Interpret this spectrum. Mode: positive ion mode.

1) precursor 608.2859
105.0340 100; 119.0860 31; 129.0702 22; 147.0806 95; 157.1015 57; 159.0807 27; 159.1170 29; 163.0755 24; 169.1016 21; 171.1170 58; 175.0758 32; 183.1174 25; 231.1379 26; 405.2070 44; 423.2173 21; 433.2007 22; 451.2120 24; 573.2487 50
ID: Losses from the precursor: C8H13NO5 to 405.2070. Fragment formulas: 573.2487 C34H37O8+, 405.2070 C26H29O4+, 171.1170 C13H15+, 157.1015 C12H13+, 147.0806 C10H11O+, 105.0340 C7H5O+. Tentative composition C34H42NO9+. CE 27.5.
Ranked candidates for C34H38O9 [M+NH4]+: C=C(C)C12CC(C)C34OC(c5ccccc5)(OC1C3C1OC1(COC(=O)c1ccccc1)C(O)C1(O)C(O)C(C)CC14)O2 10%; COC(=O)CC1C2(C)C3=C(C)C(c4ccoc4)CC3OC2C2OC(=O)C3(C)C(O)CC(OC(=O)c4ccccc4)C1(C)C23 8%; GenkwanineVIII, C=C(C)C12CC(C)C34OC(c5ccccc5)(OC1C3C1OC1(CO)C(O)C1(O)C(OC(=O)c3ccccc3)C(C)CC14)O2 7%; Trigonosin A, C=C(C)C12OC3(c4ccccc4)OC1C1C4OC4(C)C(O)C4(O)C(O)C(C)CC4C1(O3)C(C)C2OC(=O)c1ccccc1 7%; something else 68%

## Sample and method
Study organism: Melia azedarach
Mass spectrometer: Q Exactive
Project: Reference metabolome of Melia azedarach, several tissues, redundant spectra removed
